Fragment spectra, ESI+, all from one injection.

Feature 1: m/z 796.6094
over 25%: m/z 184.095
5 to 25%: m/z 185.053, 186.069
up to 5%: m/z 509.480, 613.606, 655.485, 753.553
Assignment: Tentative composition C46H85NO7P+. The selected precursor is its M+2 isotope peak. Eluted at 1196 s.

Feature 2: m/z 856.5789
over 25%: m/z 146.982 [C2H5NaO4P+], 673.515
5 to 25%: m/z 651.534 [C43H71O4+], 797.509 [C45H75NaO8P+ (C3H9N lost)]
up to 5%: m/z 184.073, 469.269, 513.237 [C27H39NaO6P+], 674.524, 856.582 [C48H84NNaO8P+ (precursor)]
Assignment: A weak lead: PC 40:6, C48H84NO8P, [M+Na]+. (p = 0.61). Eluted at 1201 s.

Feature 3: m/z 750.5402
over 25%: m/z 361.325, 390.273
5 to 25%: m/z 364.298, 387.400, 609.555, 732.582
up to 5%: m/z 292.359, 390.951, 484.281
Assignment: Ion formula C43H77NO7P+; adduct and structure open. This scan alone may not settle the call. Eluted at 1205 s.

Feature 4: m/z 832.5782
over 25%: m/z 146.982 [C2H5NaO4P+], 649.516
5 to 25%: m/z 341.305 [C21H41O3+], 627.534 [C41H71O4+], 650.522, 773.508 [C43H75NaO8P+ (C3H9N lost)]
up to 5%: m/z 203.179, 469.268, 489.237 [C25H39NaO6P+], 832.582 [C46H84NNaO8P+ (precursor)]
Assignment: A weak lead: PC 38:4, C46H84NO8P, [M+Na]+. (p = 0.50). Eluted at 1233 s.

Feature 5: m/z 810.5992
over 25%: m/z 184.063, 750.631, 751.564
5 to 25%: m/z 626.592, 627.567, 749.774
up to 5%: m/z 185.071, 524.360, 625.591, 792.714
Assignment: Ion formula C46H85NO8P+; adduct and structure open. Eluted at 1247 s.

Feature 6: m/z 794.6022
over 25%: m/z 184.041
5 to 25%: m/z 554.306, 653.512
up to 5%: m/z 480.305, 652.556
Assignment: Tentative composition C46H85NO7P+. This scan alone may not settle the call. Eluted at 1249 s.

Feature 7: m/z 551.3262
over 25%: m/z 383.141 [C22H24O4P+], 439.203 [C26H32O4P+], 495.266 [C30H40O4P+ (C4H8 lost)], 496.269
5 to 25%: m/z 384.144, 440.207
up to 5%: m/z 327.078, 551.329 [C34H48O4P+ (precursor)]
Assignment: Likely formula C34H47O4P ([M+H]+, ion C34H48O4P+). (p = 0.73). Eluted at 1255 s.
Ranked candidates for C34H47O4P [M+H]+: 28% bis(2,4-ditert-butylphenyl) phenyl phosphate, CC(C)(C)c1ccc(OP(=O)(Oc2ccccc2)Oc2ccc(C(C)(C)C)cc2C(C)(C)C)c(C(C)(C)C)c1 | 3% CC(C)(C)c1ccc(OP(=O)(Oc2ccc(C(C)(C)C)cc2)Oc2ccc(C(C)(C)C)cc2C(C)(C)C)cc1 (in silico) | 69% none of these

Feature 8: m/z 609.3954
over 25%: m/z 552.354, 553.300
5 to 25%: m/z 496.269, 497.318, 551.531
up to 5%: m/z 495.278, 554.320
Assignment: Tentative composition C38H56O4P+. The selected precursor is its M+2 isotope peak. Eluted at 1259 s.

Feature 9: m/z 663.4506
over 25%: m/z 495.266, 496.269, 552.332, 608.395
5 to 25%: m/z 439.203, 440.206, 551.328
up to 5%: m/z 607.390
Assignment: [M+H]+ of C42H63O4P, probably Tris(2,4-di-tert-butylphenyl)phosphate, CC(C)(C)c1ccc(OP(=O)(Oc2ccc(C(C)(C)C)cc2C(C)(C)C)Oc2ccc(C(C)(C)C)cc2C(C)(C)C)c(C(C)(C)C)c1. Eluted at 1260 s.

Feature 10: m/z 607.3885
over 25%: m/z 495.265 [C30H40O4P+], 551.328 [C34H48O4P+ (C4H8 lost)]
5 to 25%: m/z 439.203 [C26H32O4P+]
up to 5%: m/z 383.140, 607.391 [C38H56O4P+ (precursor)]
Assignment: Likely formula C38H55O4P ([M+H]+, ion C38H56O4P+). (p = 0.88). Eluted at 1261 s.
Ranked candidates for C38H55O4P [M+H]+: 16% CC(C)(C)c1ccc(OP(=O)(Oc2ccc(C(C)(C)C)cc2C(C)(C)C)Oc2ccc(C(C)(C)C)cc2C(C)(C)C)cc1 (in silico) | 4% (2-tert-butylphenyl) bis(2,4-ditert-butylphenyl) phosphate, CC(C)(C)c1ccc(OP(=O)(Oc2ccccc2C(C)(C)C)Oc2ccc(C(C)(C)C)cc2C(C)(C)C)c(C(C)(C)C)c1 | 80% none of these

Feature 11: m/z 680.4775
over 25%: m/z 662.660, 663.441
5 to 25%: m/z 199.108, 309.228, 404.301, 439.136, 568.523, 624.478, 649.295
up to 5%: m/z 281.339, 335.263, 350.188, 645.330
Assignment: Tentative composition C42H67NO4P+. This ion alone may not settle the call. Eluted at 1263 s.

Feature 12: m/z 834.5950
over 25%: m/z 146.982 [C2H5NaO4P+], 629.551 [C41H73O4+], 651.532, 775.525 [C43H77NaO8P+ (C3H9N lost)]
5 to 25%: m/z 184.073, 652.536, 776.529, 834.599 [C46H86NNaO8P+ (precursor)]
up to 5%: m/z 469.270, 491.254, 528.344, 550.327, 630.555
Assignment: Tentative composition C46H86NNaO8P+. Class: Glycerophospholipids. (p = 0.59). Eluted at 1269 s.

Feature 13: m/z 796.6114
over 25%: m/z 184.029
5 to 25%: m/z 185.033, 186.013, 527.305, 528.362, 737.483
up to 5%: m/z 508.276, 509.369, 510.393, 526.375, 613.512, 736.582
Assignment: Tentative composition C46H85NO7P+. The selected precursor is its M+2 isotope peak. Eluted at 1276 s.

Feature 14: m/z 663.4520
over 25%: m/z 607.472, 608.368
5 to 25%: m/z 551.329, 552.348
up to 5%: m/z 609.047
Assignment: Ion formula C42H64O4P+; adduct and structure open. This scan alone may not settle the call. Much of the strong signal is not assigned to this ion. Eluted at 1281 s.

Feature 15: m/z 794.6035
over 25%: m/z 184.014, 734.577, 735.521
5 to 25%: m/z 526.306 [C28H47O7P+•]
up to 5%: m/z 508.399, 589.503, 610.611, 611.603, 653.604
Assignment: Tentative composition C46H85NO7P+. This scan alone may not settle the call. (p = 0.79). Eluted at 1283 s.

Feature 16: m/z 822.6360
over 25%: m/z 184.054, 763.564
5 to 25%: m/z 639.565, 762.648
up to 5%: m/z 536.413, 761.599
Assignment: Tentative composition C48H89NO7P+. This scan alone may not settle the call. Eluted at 1289 s.

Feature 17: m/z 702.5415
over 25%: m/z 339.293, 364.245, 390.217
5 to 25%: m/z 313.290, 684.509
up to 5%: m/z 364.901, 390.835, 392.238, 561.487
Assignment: Tentative composition C39H77NO7P+. This scan alone may not settle the call. Eluted at 1292 s.

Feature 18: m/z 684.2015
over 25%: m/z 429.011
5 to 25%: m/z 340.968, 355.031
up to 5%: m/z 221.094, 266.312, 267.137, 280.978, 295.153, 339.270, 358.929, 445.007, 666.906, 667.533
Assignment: Likely siloxane background ion. This scan alone may not settle the call. (p = 0.93). Eluted at 1295 s.

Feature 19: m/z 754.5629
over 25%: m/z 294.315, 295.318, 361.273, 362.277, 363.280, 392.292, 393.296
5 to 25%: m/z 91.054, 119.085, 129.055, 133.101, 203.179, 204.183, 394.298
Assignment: Small ions: 133.101 C10H13+, 129.055 C6H9O3+, 119.085 C9H11+, 91.054 C7H7+. Eluted at 1299 s.

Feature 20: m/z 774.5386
over 25%: m/z 120.966, 164.008 [C2H8NNaO4P+], 184.073, 307.299 [C21H39O+], 463.222 [C23H37NaO6P+], 633.522, 731.499 [C41H73NaO7P+ (C2H5N lost)]
5 to 25%: m/z 145.998 [C2H6NNaO3P+], 185.077, 445.270, 611.540 [C41H71O3+], 634.526, 651.532, 732.502
Assignment: Tentative composition C43H78NNaO7P+. This scan alone may not settle the call. (p = 0.76). Eluted at 1299 s.

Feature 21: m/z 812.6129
over 25%: m/z 184.029 [C8H9O3P+•], 752.533 [C43H77O8P+•], 753.470
5 to 25%: m/z 628.523, 629.524, 751.705
up to 5%: m/z 606.535, 627.501, 687.496, 688.560, 794.703
Assignment: Tentative composition C46H87NO8P+. This scan alone may not settle the call. (p = 0.89). Eluted at 1305 s.

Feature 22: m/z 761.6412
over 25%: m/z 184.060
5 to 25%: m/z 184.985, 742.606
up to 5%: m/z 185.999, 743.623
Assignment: Tentative composition C43H88N2O6P+. The selected precursor is its M+2 isotope peak. Eluted at 1308 s.

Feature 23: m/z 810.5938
over 25%: m/z 146.982 [C2H5NaO4P+], 184.073, 605.550 [C39H73O4+], 606.553, 627.531 [C39H72NaO4+], 628.535
5 to 25%: m/z 751.523 [C41H77NaO8P+ (C3H9N lost)], 752.528, 810.597 [C44H86NNaO8P+ (precursor)]
up to 5%: m/z 147.985, 185.077, 265.252, 467.253 [C23H41NaO6P+], 468.257
Assignment: Tentative composition C44H86NNaO8P+. This scan alone may not settle the call. (p = 0.88). Eluted at 1309 s.

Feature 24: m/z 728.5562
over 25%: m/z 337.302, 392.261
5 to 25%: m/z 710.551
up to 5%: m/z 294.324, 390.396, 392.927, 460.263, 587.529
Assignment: Tentative composition C41H79NO7P+. (p = 0.61). Eluted at 1313 s.

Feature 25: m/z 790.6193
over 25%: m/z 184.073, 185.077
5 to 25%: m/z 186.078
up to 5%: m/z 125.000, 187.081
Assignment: Likely the lipid PC 36:1 (C44H86NO8P, [M+H]+). The selected precursor is its M+2 isotope peak. (p = 0.81). Eluted at 1313 s.

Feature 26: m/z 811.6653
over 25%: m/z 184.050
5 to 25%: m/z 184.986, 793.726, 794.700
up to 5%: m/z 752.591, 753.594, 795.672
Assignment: Tentative composition C47H92N2O6P+. This scan alone may not settle the call. Eluted at 1316 s.

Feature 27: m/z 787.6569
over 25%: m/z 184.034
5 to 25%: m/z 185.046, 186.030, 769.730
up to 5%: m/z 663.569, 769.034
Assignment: Tentative composition C45H90N2O6P+. The selected precursor is its M+2 isotope peak. Eluted at 1329 s.

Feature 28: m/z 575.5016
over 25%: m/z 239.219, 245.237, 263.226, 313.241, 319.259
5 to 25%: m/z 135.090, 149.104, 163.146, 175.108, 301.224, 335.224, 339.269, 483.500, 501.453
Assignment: Tentative composition C37H67O4+. This scan alone may not settle the call. Much of the strong signal is not assigned to this ion. Eluted at 1332 s.

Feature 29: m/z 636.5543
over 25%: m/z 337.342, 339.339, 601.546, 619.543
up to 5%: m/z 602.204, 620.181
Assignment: Tentative composition C39H74NO5+. Much of the strong signal is not assigned to this ion. Eluted at 1335 s.

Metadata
Species: Homo sapiens
Extract: modified Folch chloroform/methanol
Material: plasma
Method: LC-MS positive mode, Orbitrap Velos, CSH column
Study: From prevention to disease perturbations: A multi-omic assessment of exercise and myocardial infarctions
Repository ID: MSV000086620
